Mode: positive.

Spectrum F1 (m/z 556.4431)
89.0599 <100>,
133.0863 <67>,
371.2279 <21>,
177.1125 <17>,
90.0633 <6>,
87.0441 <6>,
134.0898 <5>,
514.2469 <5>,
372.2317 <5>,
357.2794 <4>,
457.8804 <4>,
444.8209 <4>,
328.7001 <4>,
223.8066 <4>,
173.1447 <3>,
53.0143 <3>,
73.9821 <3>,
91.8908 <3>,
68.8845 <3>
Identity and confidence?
Likely Octaethylene glycol monododecyl ether, CCCCCCCCCCCCOCCOCCOCCOCCOCCOCCOCCOCCO or a close isomer (C28H58O9, [M+NH4]+). Estimated probability 0.73. Retention time: 5.9 min.
Candidates for C28H58O9 [M+NH4]+, with the chance of each: Octaethylene glycol monododecyl ether, CCCCCCCCCCCCOCCOCCOCCOCCOCCOCCOCCOCCO: 0.73; not listed: 0.27
Annotated peaks: 87.0441: C4H7O2+; 89.0599: C4H9O2+; 133.0863: C6H13O3+; 177.1125: C8H17O4+; 371.2279: C16H35O9+ loss of C12H27N

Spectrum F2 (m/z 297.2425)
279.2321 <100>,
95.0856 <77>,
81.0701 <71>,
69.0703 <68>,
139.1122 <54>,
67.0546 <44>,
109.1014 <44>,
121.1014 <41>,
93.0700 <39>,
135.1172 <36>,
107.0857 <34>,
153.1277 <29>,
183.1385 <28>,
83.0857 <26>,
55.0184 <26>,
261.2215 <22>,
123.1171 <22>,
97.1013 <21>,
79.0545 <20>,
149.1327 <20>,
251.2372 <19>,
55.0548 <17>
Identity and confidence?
Probably FA 18:2;O, C18H32O3, as [M+H]+. Estimated probability 0.71. Retention time: 5.9 min.
Annotated peaks: 55.0184: C3H3O+; 55.0548: C4H7+; 67.0546: C5H7+; 69.0703: C5H9+; 79.0545: C6H7+; 81.0701: C6H9+; 83.0857: C6H11+; 93.0700: C7H9+; 95.0856: C7H11+; 97.1013: C7H13+; 107.0857: C8H11+ loss of C10H22O3; 109.1014: C8H13+ loss of C10H20O3; 121.1014: C9H13+ loss of C9H20O3; 123.1171: C9H15+ loss of C9H18O3; 135.1172: C10H15+ loss of C8H18O3; 139.1122: C9H15O+ loss of C9H18O2; 149.1327: C11H17+ loss of C7H16O3; 153.1277: C10H17O+ loss of C8H16O2; 183.1385: C11H19O2+ loss of C7H14O; 251.2372: C17H31O+ loss of CH2O2; 261.2215: C18H29O+ loss of 2 H2O; 279.2321: C18H31O2+ loss of H2O

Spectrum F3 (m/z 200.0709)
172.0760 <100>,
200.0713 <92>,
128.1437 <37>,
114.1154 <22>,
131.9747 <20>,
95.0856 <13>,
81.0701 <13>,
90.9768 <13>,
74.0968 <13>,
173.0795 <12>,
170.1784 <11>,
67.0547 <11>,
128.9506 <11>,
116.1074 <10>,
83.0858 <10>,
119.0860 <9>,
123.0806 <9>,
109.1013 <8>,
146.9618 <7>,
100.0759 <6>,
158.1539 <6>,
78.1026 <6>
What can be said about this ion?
Precursor loses CO to 172.0760. By mass alone: 123.0806 C8H11O+, 67.0547 C5H7+. Retention time: 5.8 min.

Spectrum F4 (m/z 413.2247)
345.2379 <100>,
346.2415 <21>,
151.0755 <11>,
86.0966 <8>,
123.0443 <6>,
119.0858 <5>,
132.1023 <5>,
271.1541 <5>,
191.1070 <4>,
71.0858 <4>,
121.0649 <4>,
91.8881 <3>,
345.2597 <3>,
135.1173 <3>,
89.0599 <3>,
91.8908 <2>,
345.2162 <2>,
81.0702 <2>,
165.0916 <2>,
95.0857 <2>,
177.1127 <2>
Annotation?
By mass alone: 132.1023 C6H14NO2+, 123.0443 C7H7O2+, 119.0858 C9H11+, 86.0966 C5H12N+. Retention time: 5.9 min.

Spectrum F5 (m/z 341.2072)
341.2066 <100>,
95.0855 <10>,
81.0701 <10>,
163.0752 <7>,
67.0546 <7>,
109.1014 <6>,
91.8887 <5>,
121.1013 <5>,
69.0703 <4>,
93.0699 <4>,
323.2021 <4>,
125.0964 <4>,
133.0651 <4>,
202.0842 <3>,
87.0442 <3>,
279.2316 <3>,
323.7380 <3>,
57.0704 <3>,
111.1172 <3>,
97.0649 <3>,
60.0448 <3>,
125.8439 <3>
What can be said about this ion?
Tentative composition C17H29N2O5+. This spectrum alone may not be enough to confirm it. Estimated probability 0.62. Retention time: 5.9 min.
Annotated peaks: 57.0704: C4H9+; 60.0448: C2H6NO+; 67.0546: C5H7+; 69.0703: C5H9+; 81.0701: C6H9+; 87.0442: C4H7O2+; 93.0699: C7H9+; 95.0855: C7H11+; 97.0649: C6H9O+; 109.1014: C8H13+; 111.1172: C8H15+; 121.1013: C9H13+; 125.0964: C8H13O+; 133.0651: C9H9O+; 163.0752: C10H11O2+ loss of C7H18N2O3; 341.2066: C17H29N2O5+ (precursor)

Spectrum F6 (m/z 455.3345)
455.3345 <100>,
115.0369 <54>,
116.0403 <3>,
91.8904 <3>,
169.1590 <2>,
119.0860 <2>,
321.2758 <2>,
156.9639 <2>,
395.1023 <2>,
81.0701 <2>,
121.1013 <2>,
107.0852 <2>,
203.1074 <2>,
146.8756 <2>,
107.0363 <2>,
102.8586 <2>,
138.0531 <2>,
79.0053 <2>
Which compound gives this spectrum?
Tentative composition C24H48NaO6+. Estimated probability 0.75. Retention time: 5.9 min.
Annotated peaks: 115.0369: C3H8NaO3+; 119.0860: C9H11+; 169.1590: C11H21O+; 455.3345: C24H48NaO6+ (precursor)

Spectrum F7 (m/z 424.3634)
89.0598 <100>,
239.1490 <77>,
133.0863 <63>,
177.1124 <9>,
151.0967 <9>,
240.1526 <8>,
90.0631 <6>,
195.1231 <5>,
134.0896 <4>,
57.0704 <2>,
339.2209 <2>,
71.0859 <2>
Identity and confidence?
Likely Laureth-5, CCCCCCCCCCCCOCCOCCOCCOCCOCCO or a close isomer (C22H46O6, [M+NH4]+). Estimated probability 0.78. Retention time: 5.9 min.
Candidates for C22H46O6 [M+NH4]+, with the chance of each: Laureth-5, CCCCCCCCCCCCOCCOCCOCCOCCOCCO: 0.49; CCCCCCCCCCC(C)OCCOCCOCCOCCOCCO: 0.17; CCCCCCCCCC(CC)OCCOCCOCCOCCOCCO: 0.09; CCCCCCCC(CCCC)OCCOCCOCCOCCOCCO: 0.04; not listed: 0.21
Annotated peaks: 151.0967: C6H15O4+; 195.1231: C8H19O5+; 239.1490: C10H23O6+ loss of C12H27N

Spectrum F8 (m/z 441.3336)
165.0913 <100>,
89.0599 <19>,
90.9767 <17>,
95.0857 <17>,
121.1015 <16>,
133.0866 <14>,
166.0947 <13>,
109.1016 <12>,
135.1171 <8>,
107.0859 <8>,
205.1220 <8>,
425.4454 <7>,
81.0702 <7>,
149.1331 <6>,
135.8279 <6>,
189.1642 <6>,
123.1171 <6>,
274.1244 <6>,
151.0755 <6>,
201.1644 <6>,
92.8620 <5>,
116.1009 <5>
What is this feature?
By mass alone: 149.1331 C11H17+, 135.1171 C10H15+, 133.0866 C6H13O3+, 123.1171 C9H15+, 121.1015 C9H13+, 109.1016 C8H13+, 107.0859 C8H11+, 95.0857 C7H11+, 89.0599 C4H9O2+, 81.0702 C6H9+. Possible markers: 89.0599 (polyethylene glycol unit). Ranked ion formulas (unconfirmed): C24H45N2O5+ 0.20. Retention time: 5.9 min.

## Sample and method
Sample origin: Homo sapiens
Instrument: Q Exactive
Preparation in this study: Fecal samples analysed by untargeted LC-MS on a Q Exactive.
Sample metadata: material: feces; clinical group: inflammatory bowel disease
Data set: IBD Stool Samples Metabolomics
Repository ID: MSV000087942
